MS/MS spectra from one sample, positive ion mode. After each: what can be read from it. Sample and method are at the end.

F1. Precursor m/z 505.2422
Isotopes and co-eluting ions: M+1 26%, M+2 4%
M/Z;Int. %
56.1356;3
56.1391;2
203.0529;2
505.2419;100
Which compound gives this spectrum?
Tentative composition C25H38NaO9+. This scan alone may not settle the call. Eluted at 5.9 min. Energy setting: 30.

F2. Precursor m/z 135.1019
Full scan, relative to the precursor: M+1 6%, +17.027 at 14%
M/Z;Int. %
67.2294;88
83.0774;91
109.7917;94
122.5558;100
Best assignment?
Tentative composition C6H15O3+. This scan alone may not settle the call. Some main peaks are unassigned, so the spectrum may be mixed. Eluted at 6.1 min. Energy setting: 30.

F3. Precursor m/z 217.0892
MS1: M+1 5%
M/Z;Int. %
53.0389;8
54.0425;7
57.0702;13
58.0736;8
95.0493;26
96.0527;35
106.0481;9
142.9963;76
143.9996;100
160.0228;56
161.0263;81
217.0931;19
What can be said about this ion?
Probably not a sample metabolite as such: magnesium adduct ion, MgC4H16N3O4Na+. Eluted at 6.1 min. Energy setting: 30.

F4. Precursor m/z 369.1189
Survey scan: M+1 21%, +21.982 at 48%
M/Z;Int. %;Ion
145.0289;19;C9H5O2+
177.0552;100;C10H9O3+ (C7H12O6 lost)
Which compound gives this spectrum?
[M+H]+ of C17H20O9; probably 3-O-Feruloylquinic acid, COc1cc(C=CC(=O)OC2CC(O)(C(=O)O)CC(O)C2O)ccc1O or a near isomer. Eluted at 6.1 min. Energy setting: 30.
Ranked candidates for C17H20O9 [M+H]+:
  3-O-Feruloylquinic acid, COc1cc(C=CC(=O)OC2CC(O)(C(=O)O)CC(O)C2O)ccc1O (0.21)
  something else (0.79)

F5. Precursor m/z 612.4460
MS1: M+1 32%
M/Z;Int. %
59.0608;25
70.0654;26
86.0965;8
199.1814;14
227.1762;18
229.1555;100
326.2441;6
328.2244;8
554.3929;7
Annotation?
Fragments with one fitting formula: 86.0965 C5H12N+, 70.0654 C4H8N+, 59.0608 C2H7N2+. Commonly read as 70.0654 (proline immonium), though other structures fit. Formula: undetermined. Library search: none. Eluted at 5.9 min. Energy setting: 30.

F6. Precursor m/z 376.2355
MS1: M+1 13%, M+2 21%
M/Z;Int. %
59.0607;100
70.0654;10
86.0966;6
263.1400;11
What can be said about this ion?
Formula candidates: C19H30N5O3+ 0.77. The first would be C19H29N5O3 as [M+H]+. Assuming C19H30N5O3+: fragment formulas: 263.1400 C14H19N2O3+, 86.0966 C5H12N+, 70.0654 C4H8N+, 59.0607 C2H7N2+. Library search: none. Eluted at 6.2 min. Energy setting: 30.

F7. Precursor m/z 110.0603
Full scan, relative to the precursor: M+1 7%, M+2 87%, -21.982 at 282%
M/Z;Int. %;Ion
67.0418;1;
82.0653;3;C5H8N+ (CO lost)
110.0603;100;C6H8NO+ precursor
What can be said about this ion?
Likely formula C6H7NO ([M+H]+, ion C6H8NO+). Eluted at 6.1 min. Energy setting: 30.
Ranked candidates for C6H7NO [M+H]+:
  Cn1cccc1C=O (0.18)
  3-Hydroxy-2-methylpyridine, Cc1ncccc1O (0.07)
  6-Methyl-3-hydroxypyridine, Cc1ccc(O)cn1 (0.05)
  something else (0.70)

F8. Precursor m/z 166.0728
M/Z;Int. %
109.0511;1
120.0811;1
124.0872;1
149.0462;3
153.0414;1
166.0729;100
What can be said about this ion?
Likely siloxane background ion. Eluted at 5.9 min. Energy setting: 30.

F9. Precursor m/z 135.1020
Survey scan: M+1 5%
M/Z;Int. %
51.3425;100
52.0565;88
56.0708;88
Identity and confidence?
Ion formula C6H15O3+; adduct and structure open. This scan alone may not settle the call. Some main peaks are unassigned, so the spectrum may be mixed. Eluted at 5.9 min. Energy setting: 30.

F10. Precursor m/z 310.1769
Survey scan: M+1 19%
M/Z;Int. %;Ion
84.0447;8;C4H6NO+
91.0546;6;C7H7+
129.0662;17;C5H9N2O2+ (C10H15NO2 lost)
130.0502;100;C5H8NO3+ (C10H16N2O lost)
136.0762;13;C8H10NO+ (C7H14N2O3 lost)
147.0768;16;C5H11N2O3+ (C10H13NO lost)
247.1079;5;C13H15N2O3+ (C2H9NO lost)
248.0928;10;
265.1190;30;C13H17N2O4+ (C2H7N lost)
Annotation?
Tentative composition C15H24N3O4+. Likely class: Carboxylic acids and derivatives. Eluted at 6.1 min. Energy setting: 30.

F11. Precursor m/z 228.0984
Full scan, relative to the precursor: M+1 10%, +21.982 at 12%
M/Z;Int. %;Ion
95.0858;5;C7H11+ (C2H3N3O4 lost)
112.0508;100;C4H6N3O+ from *n1ccc(=N)nc1O
Best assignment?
Likely Deoxycytidine, N=c1ccn(C2CC(O)C(CO)O2)c(O)n1 (C9H13N3O4, [M+H]+). Likely class: Pyrimidine nucleosides. Eluted at 6.1 min. Energy setting: 30.
Ranked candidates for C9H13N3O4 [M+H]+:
  Deoxycytidine, N=c1ccn(C2CC(O)C(CO)O2)c(O)n1 (0.81)
  something else (0.19)

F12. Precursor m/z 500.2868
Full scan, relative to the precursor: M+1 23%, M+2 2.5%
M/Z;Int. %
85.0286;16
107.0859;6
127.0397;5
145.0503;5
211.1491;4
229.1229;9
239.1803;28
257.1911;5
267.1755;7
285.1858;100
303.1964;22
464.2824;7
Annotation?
Likely formula C25H38O9 ([M+NH4]+, ion C25H42NO9+). Some main peaks are unassigned, so the spectrum may be mixed. Eluted at 5.9 min. Energy setting: 30.

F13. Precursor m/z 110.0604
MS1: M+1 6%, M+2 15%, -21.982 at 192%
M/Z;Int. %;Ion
67.0419;1;
82.0655;3;C5H8N+ (CO lost)
110.0604;100;C6H8NO+ precursor
What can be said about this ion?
Likely formula C6H7NO ([M+H]+, ion C6H8NO+). Eluted at 6.0 min. Energy setting: 30.
Ranked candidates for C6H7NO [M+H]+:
  Cn1cccc1C=O (0.18)
  3-Hydroxy-2-methylpyridine, Cc1ncccc1O (0.07)
  6-Methyl-3-hydroxypyridine, Cc1ccc(O)cn1 (0.05)
  something else (0.70)

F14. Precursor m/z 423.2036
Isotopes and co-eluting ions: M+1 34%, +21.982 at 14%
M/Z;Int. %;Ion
120.0810;83;C8H10N+
130.0655;11;C9H8N+
132.0812;14;C9H10N+
144.0811;4;C10H10N+
147.0919;13;C9H11N2+
159.0922;45;C10H11N2+
175.0870;100;C10H11N2O+
187.0871;24;C11H11N2O+
259.1082;36;C14H15N2O3+ (C9H12N2O lost)
276.1352;23;C14H18N3O3+ (C9H9NO lost)
306.1607;55;C19H20N3O+ (C4H7NO3 lost)
334.1552;38;C20H20N3O2+ (C3H7NO2 lost)
Identity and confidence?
[M+H]+ of C23H26N4O4; probably Phe-Trp-Ala, CC(NC(=O)C(Cc1c[nH]c2ccccc12)NC(=O)C(N)Cc1ccccc1)C(=O)O or a near isomer. Likely class: Carboxylic acids and derivatives. Eluted at 6.2 min. Energy setting: 30.
Ranked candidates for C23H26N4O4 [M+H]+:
  Phe-Trp-Ala, CC(NC(=O)C(Cc1c[nH]c2ccccc12)NC(=O)C(N)Cc1ccccc1)C(=O)O (0.71)
  something else (0.29)

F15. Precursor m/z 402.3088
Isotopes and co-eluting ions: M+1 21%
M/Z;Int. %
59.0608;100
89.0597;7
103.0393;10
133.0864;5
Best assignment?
Fragments with one fitting formula: 103.0393 C4H7O3+, 89.0597 C4H9O2+, 59.0608 C2H7N2+. Formula candidates: C19H40N5O4+ 0.10. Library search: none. Eluted at 5.9 min. Energy setting: 30.

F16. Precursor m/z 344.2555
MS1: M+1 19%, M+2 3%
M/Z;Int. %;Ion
86.0966;100;C5H12N+
185.1654;5;C10H21N2O+ (C7H13NO3 lost)
199.1810;48;C11H23N2O+ (C6H11NO3 lost)
227.1760;29;C12H23N2O2+ (C5H11NO2 lost)
231.1709;14;C11H23N2O3+ (C6H11NO lost)
Identity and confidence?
Tentatively Leu-Ile-Val, CCC(C)C(NC(=O)C(N)CC(C)C)C(=O)NC(C(=O)O)C(C)C or a related isomer (C17H33N3O4, [M+H]+). Eluted at 5.9 min. Energy setting: 30.
Ranked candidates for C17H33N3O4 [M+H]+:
  Ile-Ile-Val, CCC(C)C(N)C(=O)NC(C(=O)NC(C(=O)O)C(C)C)C(C)CC (0.18)
  Leu-Ile-Val, CCC(C)C(NC(=O)C(N)CC(C)C)C(=O)NC(C(=O)O)C(C)C (0.07)
  Ile-Leu-Val, CCC(C)C(N)C(=O)NC(CC(C)C)C(=O)NC(C(=O)O)C(C)C (0.07)
  Leu-Leu-Val, CC(C)CC(N)C(=O)NC(CC(C)C)C(=O)NC(C(=O)O)C(C)C (0.05)
  something else (0.63)

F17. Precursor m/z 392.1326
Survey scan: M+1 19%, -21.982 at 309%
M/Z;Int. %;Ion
98.0286;1;
190.0870;1;C11H12NO2+
203.0522;1;C6H12NaO6+ (C11H11NO2 lost)
230.0794;1;C11H13NNaO3+ (C6H10O5 lost)
392.1329;100;C17H23NNaO8+ precursor
What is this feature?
Likely formula C17H23NO8 ([M+Na]+, ion C17H23NNaO8+). Eluted at 6.1 min. Energy setting: 30.

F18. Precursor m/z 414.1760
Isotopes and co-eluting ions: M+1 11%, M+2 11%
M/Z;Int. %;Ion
76.0395;25;
95.0856;4;C7H11+
107.0856;4;C8H11+
135.1163;4;C10H15+
145.0287;10;C9H5O2+
147.0445;29;C9H7O2+
147.1170;4;C11H15+
149.1325;5;C11H17+
158.0815;13;C7H12NO3+
159.1169;5;C12H15+
161.1327;6;C12H17+
175.1481;10;C13H19+
177.0551;100;C10H9O3+
201.1642;11;C15H21+
208.0976;39;C11H14NO3+
215.1799;10;C16H23+ (C3H5NO9 lost)
321.2578;17;
339.2692;24;
What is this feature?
Tentative composition C19H28NO9+. This scan alone may not settle the call. Eluted at 6.1 min. Energy setting: 30.

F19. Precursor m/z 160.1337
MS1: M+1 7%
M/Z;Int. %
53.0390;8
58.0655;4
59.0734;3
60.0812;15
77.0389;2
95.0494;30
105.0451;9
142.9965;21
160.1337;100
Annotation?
Ion formula C8H18NO2+; adduct and structure open. Eluted at 6.1 min. Energy setting: 30.

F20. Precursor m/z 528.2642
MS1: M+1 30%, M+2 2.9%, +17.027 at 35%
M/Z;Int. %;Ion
81.0701;6;C6H9+
95.0860;7;C7H11+
107.0858;7;C8H11+
145.1017;11;C11H13+
147.1174;6;C11H15+
149.1331;6;C11H17+
161.1327;6;C12H17+
199.1489;6;C15H19+
201.1645;8;C15H21+
213.1650;7;C16H21+
215.1798;19;C16H23+
309.2584;81;C23H33+
319.2425;12;C24H31+
337.2545;30;C24H33O+ (C2H9NO7S lost)
355.2639;72;C24H35O2+ (C2H7NO6S lost)
412.2817;7;
430.2958;100;C26H40NO4+ (H2O4S lost)
510.2903;8;
Annotation?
Likely formula C26H41NO8S ([M+H]+, ion C26H42NO8S+). Likely class: Steroids and steroid derivatives. Eluted at 6.1 min. Energy setting: 30.
Ranked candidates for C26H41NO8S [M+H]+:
  CC(CCC(=O)NCC(=O)O)C1CCC2C3CCC4CC(OS(=O)(=O)O)CCC4(C)C3CC(=O)C12C (in silico) (0.12)
  something else (0.88)

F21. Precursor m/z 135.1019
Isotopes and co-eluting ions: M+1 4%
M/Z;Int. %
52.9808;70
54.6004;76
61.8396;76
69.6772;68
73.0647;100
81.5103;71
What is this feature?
Ion formula C6H15O3+; adduct and structure open. This scan alone may not settle the call. Some main peaks are unassigned, so the spectrum may be mixed. Eluted at 6.1 min. Energy setting: 30.

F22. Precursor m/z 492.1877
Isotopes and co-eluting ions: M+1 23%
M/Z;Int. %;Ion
107.0493;34;C7H7O+
133.0652;76;C9H9O+
145.0650;5;C10H9O+
149.0600;8;C9H9O2+
263.1079;27;C18H15O2+
281.1180;58;C18H17O3+
299.1286;100;C18H19O4+ (C6H11NO6 lost)
What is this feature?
Tentatively Enterolactone 3''-glucuronide, O=C1OCC(Cc2cccc(OC3OC(C(=O)O)C(O)C(O)C3O)c2)C1Cc1cccc(O)c1 or a related isomer (C24H26O10, [M+NH4]+). Likely class: Lignan glycosides. Eluted at 6.1 min. Energy setting: 30.
Ranked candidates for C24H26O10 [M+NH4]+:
  Enterolactone 3''-glucuronide, O=C1OCC(Cc2cccc(OC3OC(C(=O)O)C(O)C(O)C3O)c2)C1Cc1cccc(O)c1 (0.26)
  Enterolactone 3'-glucuronide, O=C1OCC(Cc2cccc(O)c2)C1Cc1cccc(OC2OC(C(=O)O)C(O)C(O)C2O)c1 (0.24)
  something else (0.50)

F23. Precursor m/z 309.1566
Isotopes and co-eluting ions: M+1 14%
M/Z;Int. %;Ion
73.0963;7;
127.0737;6;
129.0659;7;C5H9N2O2+ (C9H12N2O2 lost)
130.0504;100;C5H8NO3+ (C9H13N3O lost)
136.0766;12;C8H10NO+ (C6H11N3O3 lost)
138.9177;7;
149.1334;10;C11H17+ (C3H4N4O4 lost)
197.8392;40;
201.1664;9;
215.1805;12;
243.8410;9;
248.0935;12;
265.1203;33;
Which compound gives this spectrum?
Tentative composition C14H21N4O4+. This ion alone may not settle the call. Eluted at 6.1 min. Energy setting: 30.

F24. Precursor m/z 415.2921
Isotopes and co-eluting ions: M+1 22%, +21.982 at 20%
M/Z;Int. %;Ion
86.0966;100;C5H12N+
119.0860;12;C9H11+
143.1184;26;C7H15N2O+
171.1131;12;C8H15N2O2+
177.0548;4;C10H9O3+
245.1867;22;C12H25N2O3+ (C8H14N2O2 lost)
284.1984;9;C14H26N3O3+ (C6H13NO2 lost)
Which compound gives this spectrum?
Tentatively CC(C)CC(NC(=O)C(CC(C)C)NC(=O)C(NC(=O)C(C)N)C(C)C)C(=O)O or a related isomer (C20H38N4O5, [M+H]+). Likely class: Polypeptides. Eluted at 6.1 min. Energy setting: 30.

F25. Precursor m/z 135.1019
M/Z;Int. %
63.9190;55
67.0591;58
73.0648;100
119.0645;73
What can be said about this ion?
Likely formula C6H14O3 ([M+H]+, ion C6H15O3+). Some main peaks are unassigned, so the spectrum may be mixed. Eluted at 6.0 min. Energy setting: 30.

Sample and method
Organism: Homo sapiens
Acquired on: Thermo Q Exactive Plus Orbitrap
Method: HILIC, positive mode
Material: jejunum lumen supernatant
Time: time point 8
Sample metadata: factor: Time point 8
Data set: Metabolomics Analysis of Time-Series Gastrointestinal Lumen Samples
